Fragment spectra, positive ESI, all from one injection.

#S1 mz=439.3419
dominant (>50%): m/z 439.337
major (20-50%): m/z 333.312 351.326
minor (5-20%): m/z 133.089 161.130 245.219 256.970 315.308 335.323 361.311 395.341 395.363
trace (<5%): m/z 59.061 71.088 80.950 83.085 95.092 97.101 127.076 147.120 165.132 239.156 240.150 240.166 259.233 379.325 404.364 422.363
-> Small ions: 127.076 C7H11O2+, 97.101 C7H13+, 59.061 C2H7N2+. Eluted at 4.1 min.

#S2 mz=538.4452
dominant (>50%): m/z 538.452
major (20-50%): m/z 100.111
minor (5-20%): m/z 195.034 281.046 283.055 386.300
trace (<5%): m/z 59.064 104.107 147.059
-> Small ions: 104.107 C5H14NO+, 100.111 C6H14N+. Eluted at 4.1 min.

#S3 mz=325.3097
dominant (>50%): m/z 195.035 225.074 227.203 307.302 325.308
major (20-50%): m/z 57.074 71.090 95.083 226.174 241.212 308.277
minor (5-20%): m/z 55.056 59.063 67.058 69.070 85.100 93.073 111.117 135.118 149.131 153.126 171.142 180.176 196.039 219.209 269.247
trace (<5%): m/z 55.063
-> Composition C21H41O2+; not identified further. Eluted at 4.1 min.

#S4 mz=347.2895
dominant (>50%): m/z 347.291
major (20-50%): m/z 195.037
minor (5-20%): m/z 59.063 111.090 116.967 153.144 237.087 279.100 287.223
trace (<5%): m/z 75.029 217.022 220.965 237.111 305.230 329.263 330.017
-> Tentative composition C21H40NaO2+. This ion alone may not settle the call. Eluted at 4.2 min.

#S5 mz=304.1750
dominant (>50%): m/z 113.060 [C6H9O2+]
minor (5-20%): m/z 69.036 111.118 [C8H15+] 140.003 199.163 269.149 287.138 287.158 304.178 [C14H26NO6+ precursor]
trace (<5%): m/z 69.070 98.978 141.098
-> Tentative composition C14H26NO6+. The call may need more than this one scan. Estimated probability 0.71. Eluted at 4.2 min.
Chance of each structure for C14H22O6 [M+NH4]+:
- C=C(C)C(=O)OCCOCCOCCOC(=O)C(=C)C, p=38%
- something else, p=62%

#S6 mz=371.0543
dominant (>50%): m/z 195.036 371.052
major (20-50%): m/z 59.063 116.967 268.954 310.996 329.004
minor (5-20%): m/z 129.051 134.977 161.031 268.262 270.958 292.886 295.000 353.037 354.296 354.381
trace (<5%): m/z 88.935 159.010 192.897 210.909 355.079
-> Likely metal adduct ion. Estimated probability 0.78. Eluted at 4.2 min.

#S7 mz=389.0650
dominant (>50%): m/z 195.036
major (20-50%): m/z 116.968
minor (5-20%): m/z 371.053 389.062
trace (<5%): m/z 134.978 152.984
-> The ion at 195.036 would be the monomer if this is a proton-bound dimer. Neutral losses: H2O to 371.053. Eluted at 4.2 min.

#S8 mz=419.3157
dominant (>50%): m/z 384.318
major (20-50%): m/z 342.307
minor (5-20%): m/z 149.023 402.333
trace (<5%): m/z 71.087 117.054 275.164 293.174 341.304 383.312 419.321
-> Tentative composition C26H43O4+. A better scan would help confirm this. Some main peaks are unassigned, so the spectrum may be mixed. Eluted at 4.2 min.

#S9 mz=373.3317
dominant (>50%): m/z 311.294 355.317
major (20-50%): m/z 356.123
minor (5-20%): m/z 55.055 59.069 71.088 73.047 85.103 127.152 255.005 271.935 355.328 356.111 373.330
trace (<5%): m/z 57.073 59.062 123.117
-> Composition C22H45O4+; not identified further. A better scan would help confirm this. Eluted at 4.2 min.

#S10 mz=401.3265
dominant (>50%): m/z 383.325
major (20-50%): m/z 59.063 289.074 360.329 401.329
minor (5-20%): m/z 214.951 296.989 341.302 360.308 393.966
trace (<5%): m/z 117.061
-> Tentative composition C23H45O5+. A better scan would help confirm this. Eluted at 4.2 min.

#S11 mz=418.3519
dominant (>50%): m/z 383.316 [C23H43O4+]
major (20-50%): m/z 341.306 [C21H41O3+]
minor (5-20%): m/z 117.056 401.327 [C23H45O5+]
trace (<5%): m/z 267.267
-> Ion C23H48NO5+, likely [M+NH4]+ of C23H44O5; structure open. Likely class: Glycerolipids. Estimated probability 0.99. Eluted at 4.2 min.

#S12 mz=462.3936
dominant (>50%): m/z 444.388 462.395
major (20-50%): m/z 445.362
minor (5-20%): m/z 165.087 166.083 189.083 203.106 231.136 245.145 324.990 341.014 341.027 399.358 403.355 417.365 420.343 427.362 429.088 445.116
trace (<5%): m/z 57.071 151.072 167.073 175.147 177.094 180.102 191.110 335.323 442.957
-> Tentative composition C29H52NO3+. A better scan would help confirm this. Eluted at 4.2 min.

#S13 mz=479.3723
dominant (>50%): m/z 419.352 [C27H47O3+] 479.374 [C29H51O5+ precursor]
major (20-50%): m/z 153.056 461.364 [C29H49O4+]
minor (5-20%): m/z 165.092 [C10H13O2+] 223.132 [C13H19O3+] 251.163 [C15H23O3+] 265.179 [C16H25O3+] 279.196 [C17H27O3+] 293.194 307.220 321.242 [C20H33O3+] 391.326 462.362
trace (<5%): m/z 85.100 89.061 151.071 177.089 179.111 181.094 191.105 205.126 219.137 [C14H19O2+] 293.213 [C18H29O3+] 349.287 399.364 [C28H47O+] 401.338 461.411
-> Ion C29H51O5+, likely [M+H]+ of C29H50O5; structure open. Estimated probability 0.82. Eluted at 4.2 min.

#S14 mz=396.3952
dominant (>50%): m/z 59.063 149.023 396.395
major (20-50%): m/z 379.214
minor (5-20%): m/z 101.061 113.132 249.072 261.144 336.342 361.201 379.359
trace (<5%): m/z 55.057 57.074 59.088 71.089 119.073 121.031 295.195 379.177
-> Small ions: 113.132 C8H17+, 101.061 C5H9O2+. Eluted at 4.3 min.

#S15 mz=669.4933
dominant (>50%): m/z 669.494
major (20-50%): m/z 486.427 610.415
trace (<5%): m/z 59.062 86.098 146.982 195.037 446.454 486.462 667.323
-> Tentative composition C35H71N2NaO6P+. A better scan would help confirm this. Eluted at 4.5 min.

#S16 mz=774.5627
dominant (>50%): m/z 756.554 [C42H79NO8P+] 774.560 [C42H81NO9P+ precursor]
major (20-50%): m/z 184.074 [C5H15NO4P+]
trace (<5%): m/z 277.184 351.223 633.515
-> A weak lead: PC 34:2;O, C42H80NO9P, [M+H]+. A better scan would help confirm this. Estimated probability 0.70. Eluted at 4.5 min.

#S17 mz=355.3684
dominant (>50%): m/z 338.342 [C22H44NO+]
major (20-50%): m/z 321.315
minor (5-20%): m/z 303.305
trace (<5%): m/z 55.057 57.073 69.072 81.071 83.087 [C6H11+] 95.087 97.102 111.117 114.092 121.102 135.117 [C10H15+] 149.133 163.147
-> Tentative composition C22H47N2O+. Estimated probability 0.81. Eluted at 4.6 min.

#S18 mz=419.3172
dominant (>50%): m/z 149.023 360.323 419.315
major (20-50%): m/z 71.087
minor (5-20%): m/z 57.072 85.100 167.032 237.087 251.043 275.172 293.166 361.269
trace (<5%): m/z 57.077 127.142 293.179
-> Composition C26H43O4+; not identified further. A better scan would help confirm this. Eluted at 4.6 min.

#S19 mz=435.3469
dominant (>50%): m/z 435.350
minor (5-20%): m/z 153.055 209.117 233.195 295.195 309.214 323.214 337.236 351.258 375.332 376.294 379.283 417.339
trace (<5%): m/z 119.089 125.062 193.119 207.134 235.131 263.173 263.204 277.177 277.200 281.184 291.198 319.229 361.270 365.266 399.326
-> Tentative composition C27H47O4+. Eluted at 4.6 min.

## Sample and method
Organism: Homo sapiens
Study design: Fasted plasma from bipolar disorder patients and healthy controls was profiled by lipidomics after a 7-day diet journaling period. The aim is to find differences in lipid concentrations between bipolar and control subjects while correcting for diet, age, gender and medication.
This injection: material: fasted plasma; clinical group: bipolar disorder (type I); method: positive mode QTOF
Project: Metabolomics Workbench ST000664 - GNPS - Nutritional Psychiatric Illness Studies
